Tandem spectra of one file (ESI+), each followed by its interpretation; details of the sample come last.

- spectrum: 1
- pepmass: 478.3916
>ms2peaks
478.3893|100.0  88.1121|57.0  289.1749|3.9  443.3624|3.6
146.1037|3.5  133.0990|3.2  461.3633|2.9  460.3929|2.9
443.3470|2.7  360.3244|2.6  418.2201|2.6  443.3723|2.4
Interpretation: Ion formula C29H52NO4+; adduct and structure open. This scan alone may not settle the call. Retention time: 176 s.
Peak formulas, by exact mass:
  478.3893 = C29H52NO4+ precursor
  461.3633 = C29H49O4+
  360.3244 = C24H42NO+
  88.1121 = C5H14N+

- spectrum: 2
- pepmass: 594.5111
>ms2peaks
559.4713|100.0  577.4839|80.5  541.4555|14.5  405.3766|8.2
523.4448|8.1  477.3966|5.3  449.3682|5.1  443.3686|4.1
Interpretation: Neutral losses: NH3 to 577.4839, H2O + NH3 to 559.4713. No formula scored well. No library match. Retention time: 196 s.

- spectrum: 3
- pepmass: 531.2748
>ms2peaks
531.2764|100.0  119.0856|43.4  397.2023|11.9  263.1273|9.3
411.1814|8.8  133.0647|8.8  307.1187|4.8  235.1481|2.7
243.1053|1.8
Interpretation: Ion formula probably C33H39O6+. Another ion of the same compound would help confirm this. Retention time: 171 s.
Peak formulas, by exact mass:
  531.2764 = C33H39O6+ precursor
  411.1814 = C24H27O6+
  397.2023 = C24H29O5+
  307.1187 = C16H19O6+
  263.1273 = C15H19O4+
  235.1481 = C18H19+
  133.0647 = C9H9O+
  119.0856 = C9H11+

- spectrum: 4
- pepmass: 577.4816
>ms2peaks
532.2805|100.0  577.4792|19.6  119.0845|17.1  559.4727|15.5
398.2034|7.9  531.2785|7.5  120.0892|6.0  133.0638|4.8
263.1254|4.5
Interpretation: Ion formula probably C36H65O5+. This scan alone may not settle the call. Retention time: 182 s.

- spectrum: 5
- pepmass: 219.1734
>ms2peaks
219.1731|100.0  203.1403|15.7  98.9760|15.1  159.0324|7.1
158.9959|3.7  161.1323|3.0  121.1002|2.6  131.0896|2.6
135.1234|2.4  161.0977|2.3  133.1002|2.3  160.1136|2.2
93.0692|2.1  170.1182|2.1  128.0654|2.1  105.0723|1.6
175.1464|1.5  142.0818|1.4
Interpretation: Small ions: 161.1323 C12H17+, 133.1002 C10H13+, 121.1002 C9H13+, 93.0692 C7H9+. No formula scored well. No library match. Retention time: 193 s.

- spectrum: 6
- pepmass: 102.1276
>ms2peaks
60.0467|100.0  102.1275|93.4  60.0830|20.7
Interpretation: Ion formula probably C6H16N+. Retention time: 203 s.

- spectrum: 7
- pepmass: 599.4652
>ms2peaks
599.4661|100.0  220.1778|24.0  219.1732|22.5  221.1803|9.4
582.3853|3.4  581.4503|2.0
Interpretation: Ion formula probably C36H64NaO5+. Another ion of the same compound would help confirm this. Retention time: 191 s.

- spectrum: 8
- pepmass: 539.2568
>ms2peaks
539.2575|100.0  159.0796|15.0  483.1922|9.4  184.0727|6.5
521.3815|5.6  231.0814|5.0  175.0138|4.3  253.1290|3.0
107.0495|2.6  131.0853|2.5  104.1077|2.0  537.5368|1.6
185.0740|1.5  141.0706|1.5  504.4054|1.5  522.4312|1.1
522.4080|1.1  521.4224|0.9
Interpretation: Neutral losses: C4H8 to 483.1922. Small ions: 131.0853 C10H11+, 107.0495 C7H7O+, 104.1077 C5H14NO+. No formula scored well. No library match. Retention time: 178 s.

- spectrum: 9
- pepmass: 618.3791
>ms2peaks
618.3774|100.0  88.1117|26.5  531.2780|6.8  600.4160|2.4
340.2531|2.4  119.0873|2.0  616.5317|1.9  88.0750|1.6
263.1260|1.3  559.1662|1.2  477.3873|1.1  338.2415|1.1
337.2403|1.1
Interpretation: Small ions: 88.1117 C5H14N+, 88.0750 C4H10NO+. No formula scored well. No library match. Retention time: 172 s.

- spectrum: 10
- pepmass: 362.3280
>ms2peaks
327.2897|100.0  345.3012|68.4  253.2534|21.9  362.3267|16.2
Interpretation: Likely the lipid MG 17:0 (C20H40O4, [M+NH4]+). Retention time: 188 s.
Peak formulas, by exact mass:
  362.3267 = C20H44NO4+ precursor
  345.3012 = C20H41O4+
  327.2897 = C20H39O3+
  253.2534 = C17H33O+

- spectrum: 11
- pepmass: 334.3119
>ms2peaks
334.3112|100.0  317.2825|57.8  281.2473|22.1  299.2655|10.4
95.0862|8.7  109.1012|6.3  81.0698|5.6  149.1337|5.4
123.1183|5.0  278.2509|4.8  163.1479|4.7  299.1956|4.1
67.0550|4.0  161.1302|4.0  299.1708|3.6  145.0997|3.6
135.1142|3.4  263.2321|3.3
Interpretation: Ion formula C22H40NO+; adduct and structure open. This scan alone may not settle the call. Retention time: 198 s.
Peak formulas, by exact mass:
  334.3112 = C22H40NO+ precursor
  317.2825 = C22H37O+
  163.1479 = C12H19+
  109.1012 = C8H13+
  95.0862 = C7H11+
  81.0698 = C6H9+
  67.0550 = C5H7+

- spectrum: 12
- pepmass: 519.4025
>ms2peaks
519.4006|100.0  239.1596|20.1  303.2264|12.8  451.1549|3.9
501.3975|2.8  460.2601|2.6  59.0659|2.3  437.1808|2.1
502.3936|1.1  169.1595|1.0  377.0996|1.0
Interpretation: Formula candidates: C27H55N2O7+ (43% of fragment height). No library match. Retention time: 173 s.

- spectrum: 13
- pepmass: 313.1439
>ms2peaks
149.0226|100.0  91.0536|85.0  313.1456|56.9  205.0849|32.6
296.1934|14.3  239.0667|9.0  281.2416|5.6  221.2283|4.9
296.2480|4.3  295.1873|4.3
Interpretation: Formula candidates: C19H21O4+ (55% of fragment height). If right, neutral C19H20O4, [M+H]+. If C19H21O4+: fragments: 205.0849 C12H13O3+, 149.0226 C8H5O3+, 91.0536 C7H7+. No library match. Retention time: 181 s.

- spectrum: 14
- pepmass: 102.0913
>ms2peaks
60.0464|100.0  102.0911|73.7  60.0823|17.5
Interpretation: Ion formula probably C5H12NO+. Retention time: 175 s.

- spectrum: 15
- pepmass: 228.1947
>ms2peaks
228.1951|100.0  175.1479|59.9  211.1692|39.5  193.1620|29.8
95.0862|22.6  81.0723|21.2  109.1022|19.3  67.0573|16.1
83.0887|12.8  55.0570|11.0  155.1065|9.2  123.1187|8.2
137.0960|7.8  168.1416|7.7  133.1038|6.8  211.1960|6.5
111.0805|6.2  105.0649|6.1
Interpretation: Ion formula C13H26NO2+; adduct and structure open. Retention time: 185 s.

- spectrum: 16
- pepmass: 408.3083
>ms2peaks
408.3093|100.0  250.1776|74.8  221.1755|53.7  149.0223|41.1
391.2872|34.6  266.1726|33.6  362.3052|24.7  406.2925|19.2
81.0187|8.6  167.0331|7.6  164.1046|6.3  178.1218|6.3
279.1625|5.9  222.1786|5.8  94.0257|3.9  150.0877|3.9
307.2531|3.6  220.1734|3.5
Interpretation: Ion formula probably C22H43NNaO4+. Another ion of the same compound would help confirm this. Retention time: 186 s.
Peak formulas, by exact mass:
  408.3093 = C22H43NNaO4+ precursor
  266.1726 = C13H25NNaO3+
  250.1776 = C13H25NNaO2+
  221.1755 = C11H25O4+
  178.1218 = C11H16NO+
  164.1046 = C8H15NNaO+
  94.0257 = C3H5NNaO+
  81.0187 = CH5O4+

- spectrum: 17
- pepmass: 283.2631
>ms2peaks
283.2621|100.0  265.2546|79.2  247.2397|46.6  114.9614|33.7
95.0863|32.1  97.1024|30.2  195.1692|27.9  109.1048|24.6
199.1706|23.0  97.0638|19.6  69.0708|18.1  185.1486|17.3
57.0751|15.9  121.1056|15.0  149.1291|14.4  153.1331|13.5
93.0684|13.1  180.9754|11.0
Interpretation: Ion formula C18H35O2+; adduct and structure open. Retention time: 188 s.

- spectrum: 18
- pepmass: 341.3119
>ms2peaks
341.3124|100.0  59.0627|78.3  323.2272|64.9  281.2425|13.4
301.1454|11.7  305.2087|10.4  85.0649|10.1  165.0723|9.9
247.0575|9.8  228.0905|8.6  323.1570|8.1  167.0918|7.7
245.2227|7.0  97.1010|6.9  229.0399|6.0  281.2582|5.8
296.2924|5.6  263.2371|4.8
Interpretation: Small ions: 97.1010 C7H13+, 85.0649 C5H9O+. No formula scored well. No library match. Retention time: 185 s.

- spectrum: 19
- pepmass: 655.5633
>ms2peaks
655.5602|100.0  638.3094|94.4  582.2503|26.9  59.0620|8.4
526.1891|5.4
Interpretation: Ion formula probably C38H75N2O6+. Another ion of the same compound would help confirm this. Retention time: 174 s.

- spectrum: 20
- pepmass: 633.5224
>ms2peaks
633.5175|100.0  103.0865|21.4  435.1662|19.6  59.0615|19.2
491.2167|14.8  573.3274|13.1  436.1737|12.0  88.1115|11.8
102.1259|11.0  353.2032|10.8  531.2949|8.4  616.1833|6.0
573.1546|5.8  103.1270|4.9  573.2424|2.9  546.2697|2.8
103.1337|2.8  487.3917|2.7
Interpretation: Ion formula C38H69N2O5+; adduct and structure open. Another ion of the same compound would help confirm this. Retention time: 180 s.

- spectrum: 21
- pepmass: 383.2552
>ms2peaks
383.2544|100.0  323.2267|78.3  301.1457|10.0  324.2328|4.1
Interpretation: Ion formula probably C20H40KO4+. Another ion of the same compound would help confirm this. Retention time: 191 s.

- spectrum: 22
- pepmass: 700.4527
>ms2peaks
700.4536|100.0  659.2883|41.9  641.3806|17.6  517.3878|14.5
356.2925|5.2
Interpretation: Ion formula probably C35H68NNaO9P+. Retention time: 196 s.

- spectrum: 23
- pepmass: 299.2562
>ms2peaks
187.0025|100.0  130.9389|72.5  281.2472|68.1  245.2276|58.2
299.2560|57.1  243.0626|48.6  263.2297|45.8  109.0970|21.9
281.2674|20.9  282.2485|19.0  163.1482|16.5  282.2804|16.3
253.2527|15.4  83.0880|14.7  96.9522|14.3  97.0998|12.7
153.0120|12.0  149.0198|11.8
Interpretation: No formula scored well. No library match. Retention time: 175 s.

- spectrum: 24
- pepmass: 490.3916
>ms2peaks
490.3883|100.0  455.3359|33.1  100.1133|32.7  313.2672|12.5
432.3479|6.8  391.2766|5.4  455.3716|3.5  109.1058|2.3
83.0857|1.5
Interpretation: Ion formula probably C30H52NO4+. This scan alone may not settle the call. Retention time: 209 s.

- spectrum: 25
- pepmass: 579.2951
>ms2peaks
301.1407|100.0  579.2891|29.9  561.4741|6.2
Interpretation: Ion formula probably C32H44NaO8+. Retention time: 191 s.
Peak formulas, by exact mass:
  579.2891 = C32H44NaO8+ precursor
  301.1407 = C16H22NaO4+

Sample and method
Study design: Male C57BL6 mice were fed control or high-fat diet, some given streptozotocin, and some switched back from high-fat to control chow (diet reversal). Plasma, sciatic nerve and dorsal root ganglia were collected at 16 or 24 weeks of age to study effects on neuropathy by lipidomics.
Run type: pooled QC
Data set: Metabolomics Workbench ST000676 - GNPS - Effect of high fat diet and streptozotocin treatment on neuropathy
